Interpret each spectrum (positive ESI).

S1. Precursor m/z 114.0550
55.018	7	C3H3O+ (C2H5NO lost)
55.054	17	C4H7+ (CHNO2 lost)
56.013	47	C2H2NO+ (C3H6O lost)
56.049	6	C3H6N+ (C2H2O2 lost)
57.033	34	C3H5O+ (C2H3NO lost)
58.029	13	C2H4NO+ (C3H4O lost)
58.065	32	C3H8N+ (C2O2 lost)
67.054	5
68.049	27	C4H6N+ (CH2O2 lost)
69.033	100	C4H5O+ (CH3NO lost)
69.070	24
71.049	11	C4H7O+ (HNCO lost)
72.937	53
79.054	37
86.060	29	C4H8NO+ (CO lost)
90.947	22
96.081	15
114.055	48	C5H8NO2+ precursor
Annotation: Likely formula C5H7NO2 ([M+H]+, ion C5H8NO2+). Confidence 0.84. RT = 6.9 min

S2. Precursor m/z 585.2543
81.033	4	C5H5O+
81.070	5	C6H9+
95.085	11	C7H11+
105.070	5	C8H9+
109.028	9	C6H5O2+
119.085	43	C9H11+
123.117	7	C9H15+
127.039	5	C6H7O3+
133.101	100	C10H13+
135.117	22	C10H15+
175.148	69	C13H19+
Annotation: Tentative composition C28H41O13+. Confidence 0.74. RT = 6.7 min

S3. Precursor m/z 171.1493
53.939	83
55.054	54	C4H7+
57.070	7	C4H9+
70.065	9	C4H8N+
70.942	14
72.044	100	C3H6NO+ (C6H13N lost)
72.081	17	C4H10N+ (C5H9NO lost)
78.997	28
83.085	13	C6H11+ (C3H8N2O lost)
88.952	12
89.071	17	C3H9N2O+ (C6H10 lost)
96.081	10	C6H10N+ (C3H9NO lost)
97.008	14
100.112	55	C6H14N+ (C3H5NO lost)
103.940	6
113.107	50	C6H13N2+ (C3H6O lost)
126.956	11
142.146	9
Annotation: Likely formula C9H18N2O ([M+H]+, ion C9H19N2O+). Confidence 0.85. RT = 6.0 min

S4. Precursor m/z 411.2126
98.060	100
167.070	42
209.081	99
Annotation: Candidate ion formulas, none certain: C20H31N2O7+ 0.58. If C20H31N2O7+: fragment formulas: 209.081 C11H13O4+, 167.070 C9H11O3+, 98.060 C5H8NO+. RT = 7.0 min

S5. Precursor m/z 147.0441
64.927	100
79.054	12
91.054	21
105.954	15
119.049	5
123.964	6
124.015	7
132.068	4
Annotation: The ion is C9H7O2+. A better scan would help confirm this. Some main peaks are unassigned, so the spectrum may be mixed. RT = 6.9 min

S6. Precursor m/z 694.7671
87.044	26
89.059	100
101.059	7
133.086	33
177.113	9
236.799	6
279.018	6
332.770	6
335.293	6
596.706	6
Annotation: Low-mass fragments fit 133.086 C6H13O3+, 101.059 C5H9O2+, 89.059 C4H9O2+, 87.044 C4H7O2+. RT = 6.8 min

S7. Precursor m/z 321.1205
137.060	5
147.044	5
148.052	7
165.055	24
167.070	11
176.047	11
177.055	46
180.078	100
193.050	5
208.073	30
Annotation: Low-mass fragments fit 167.070 C9H11O3+, 137.060 C8H9O2+. RT = 6.8 min

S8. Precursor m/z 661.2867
122.096	7	C8H12N+
136.075	11	C8H10NO+
138.091	21	C8H12NO+
140.106	8	C8H14NO+
216.138	7	C14H18NO+
267.077	6
285.088	6
287.103	16	C15H15N2O4+
299.103	54	C16H15N2O4+
390.144	6	C22H20N3O4+
418.176	21	C24H24N3O4+
422.171	19	C23H24N3O5+
444.156	14
450.203	14
464.181	14	C25H26N3O6+
476.182	48
494.192	100	C26H28N3O7+
496.208	13	C26H30N3O7+
Annotation: Likely formula C35H40N4O9 ([M+H]+, ion C35H41N4O9+). Likely class: Tetrapyrroles and derivatives. Confidence 0.89. RT = 6.3 min

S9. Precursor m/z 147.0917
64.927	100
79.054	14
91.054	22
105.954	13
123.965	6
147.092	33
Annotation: Low-mass fragments fit 91.054 C7H7+, 79.054 C6H7+. RT = 6.9 min

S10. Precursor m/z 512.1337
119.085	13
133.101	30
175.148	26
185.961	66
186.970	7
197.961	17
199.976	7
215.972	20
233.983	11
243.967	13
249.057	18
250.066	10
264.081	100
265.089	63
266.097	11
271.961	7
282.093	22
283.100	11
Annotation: Candidate ion formulas, none certain: C21H26N3O10S+ 0.13. Low-mass fragments fit 133.101 C10H13+, 119.085 C9H11+. RT = 6.0 min

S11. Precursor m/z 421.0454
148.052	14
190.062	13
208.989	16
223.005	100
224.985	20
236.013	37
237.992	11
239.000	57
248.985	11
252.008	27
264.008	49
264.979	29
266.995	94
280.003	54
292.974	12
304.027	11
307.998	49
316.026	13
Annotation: Likely iron adduct ion: FeC17H19NO8+. Confidence 0.65. RT = 6.8 min

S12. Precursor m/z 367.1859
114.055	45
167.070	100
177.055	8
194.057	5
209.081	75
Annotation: Candidate ion formulas, none certain: C18H27N2O6+ 0.74. Top candidate: [M+H]+ of C18H26N2O6. If C18H27N2O6+: peaks explained: 209.081 C11H13O4+, 177.055 C10H9O3+, 167.070 C9H11O3+, 114.055 C5H8NO2+. RT = 6.8 min

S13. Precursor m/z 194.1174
58.065	41	C3H8N+
82.933	5
107.049	27	C7H7O+ (C4H9NO lost)
118.955	9
135.044	100	C8H7O2+ (C3H9N lost)
142.978	5
Annotation: Tentatively (4-carboxyphenyl)methyl-trimethylazanium, C[N+](C)(C)Cc1ccc(C(=O)O)cc1 or a related isomer (C11H16NO2, [M]+). Confidence 0.52. RT = 6.3 min.
Ranked candidates for C11H16NO2 [M]+: (4-carboxyphenyl)methyl-trimethylazanium, C[N+](C)(C)Cc1ccc(C(=O)O)cc1, p=48%; (3-carboxyphenyl)methyl-trimethylazanium, C[N+](C)(C)Cc1cccc(C(=O)O)c1, p=6%; not listed, p=46%

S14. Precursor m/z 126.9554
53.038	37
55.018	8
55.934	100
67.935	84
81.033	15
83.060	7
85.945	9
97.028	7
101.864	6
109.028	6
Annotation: Unassigned. RT = 6.1 min

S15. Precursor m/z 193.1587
55.054	13	C4H7+
57.070	5	C4H9+
67.054	11	C5H7+
69.070	12	C5H9+
71.049	12	C4H7O+
79.054	11	C6H7+
81.070	32	C6H9+
91.055	21	C7H7+
93.070	31	C7H9+
95.086	38	C7H11+ (C6H10O lost)
105.070	38	C8H9+ (C5H12O lost)
107.086	50	C8H11+ (C5H10O lost)
109.102	8	C8H13+ (C5H8O lost)
119.086	70	C9H11+ (C4H10O lost)
123.117	5	C9H15+ (C4H6O lost)
133.102	100
135.118	33
175.150	6
Annotation: The ion is C13H21O+. Confidence 0.99. RT = 6.0 min

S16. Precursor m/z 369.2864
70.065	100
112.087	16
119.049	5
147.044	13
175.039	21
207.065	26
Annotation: Candidate ion formulas, none certain: C19H37N4O3+ 0.59. Top candidate: [M+H]+ of C19H36N4O3. If C19H37N4O3+: fragments: 175.039 C10H7O3+, 147.044 C9H7O2+, 119.049 C8H7O+, 112.087 C5H10N3+, 70.065 C4H8N+. RT = 6.6 min

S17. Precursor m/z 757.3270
95.085	14	C7H11+
107.085	10	C8H11+
109.028	25	C6H5O2+
109.101	61	C8H13+
119.085	39	C9H11+
121.101	8	C9H13+
127.039	25	C6H7O3+
133.101	17	C10H13+
135.117	100	C10H15+
137.060	8	C8H9O2+
137.096	10	C9H13O+
151.148	11	C11H19+
175.148	64	C13H19+
193.159	66	C13H21O+
211.170	16	C13H23O2+
316.111	8
504.056	8
586.541	8
Annotation: Tentative composition C36H53O17+. This ion alone may not settle the call. Confidence 0.88. RT = 6.1 min

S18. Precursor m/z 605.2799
81.033	25	C5H5O+
85.028	49	C4H5O2+
87.007	11	C3H3O3+
95.085	14	C7H11+
97.028	29	C5H5O2+
99.044	22	C5H7O2+
99.080	18	C6H11O+
105.018	16	C3H5O4+
107.085	21	C8H11+
109.028	68	C6H5O2+
121.101	31	C9H13+
125.096	9	C8H13O+
127.039	86	C6H7O3+
129.018	10	C5H5O4+
159.029	13	C6H7O5+
177.164	100	C13H21+
195.174	14	C13H23O+
231.051	17
Annotation: Likely formula C28H44O14 ([M+H]+, ion C28H45O14+). Confidence 0.83. RT = 6.3 min

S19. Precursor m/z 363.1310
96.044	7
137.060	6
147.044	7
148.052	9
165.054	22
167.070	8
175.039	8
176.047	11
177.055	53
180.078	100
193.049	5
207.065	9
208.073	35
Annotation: Candidate ion formulas, none certain: C14H24N2O7P+ 0.20. Low-mass fragments fit 167.070 C9H11O3+, 137.060 C8H9O2+, 96.044 C5H6NO+. RT = 7.1 min

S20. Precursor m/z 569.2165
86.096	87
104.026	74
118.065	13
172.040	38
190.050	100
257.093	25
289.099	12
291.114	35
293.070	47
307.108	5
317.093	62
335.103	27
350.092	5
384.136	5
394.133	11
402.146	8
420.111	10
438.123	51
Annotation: Low-mass fragments fit 118.065 C8H8N+, 86.096 C5H12N+. RT = 7.2 min

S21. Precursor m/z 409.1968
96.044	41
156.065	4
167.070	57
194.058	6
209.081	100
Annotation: Candidate ion formulas, none certain: C20H29N2O7+ 0.56. Top candidate: [M+H]+ of C20H28N2O7. If C20H29N2O7+: fragment formulas: 209.081 C11H13O4+, 167.070 C9H11O3+, 156.065 C7H10NO3+, 96.044 C5H6NO+. RT = 7.2 min

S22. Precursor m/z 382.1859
114.055	11	C5H8NO2+
142.086	13	C7H12NO2+
160.097	4	C7H14NO3+
181.086	100	C10H13O3+
223.097	7	C12H15O4+
Annotation: Likely formula C19H27NO7 ([M+H]+, ion C19H28NO7+). Confidence 0.76. RT = 6.8 min

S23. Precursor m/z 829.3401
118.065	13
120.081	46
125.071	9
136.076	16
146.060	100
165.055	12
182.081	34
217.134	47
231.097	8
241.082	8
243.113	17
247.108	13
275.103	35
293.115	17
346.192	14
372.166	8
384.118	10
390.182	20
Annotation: Low-mass fragments fit 136.076 C8H10NO+, 125.071 C6H9N2O+, 120.081 C8H10N+, 118.065 C8H8N+. RT = 6.2 min

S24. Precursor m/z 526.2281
85.029	7	C4H5O2+
161.060	7	C10H9O2+
175.076	43
179.071	11
181.086	5	C10H13O3+
193.087	100	C14H11N+•
194.095	25	C14H12N+
201.050	4
329.142	12	C22H19NO2+•
395.438	6
Annotation: Tentative composition C25H36NO11+. Confidence 0.71. RT = 6.6 min

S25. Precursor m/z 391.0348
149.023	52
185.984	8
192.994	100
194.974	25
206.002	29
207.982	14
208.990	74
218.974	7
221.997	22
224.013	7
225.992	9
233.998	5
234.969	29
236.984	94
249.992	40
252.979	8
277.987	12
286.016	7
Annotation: Reads as metal adduct ion. Confidence 0.58. RT = 6.9 min

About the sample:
Organism or sample type: Piper
Mass spectrometer: Orbitrap ID-X
Preparation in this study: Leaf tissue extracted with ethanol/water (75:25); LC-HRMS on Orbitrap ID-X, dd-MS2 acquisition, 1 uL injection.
Run details: extract: ethanol/water 75:25; method: LC-HRMS Orbitrap ID-X, dd-MS2, 1 uL injection; material: leaf
Data set: Piper Plants LC-HRMS Screening
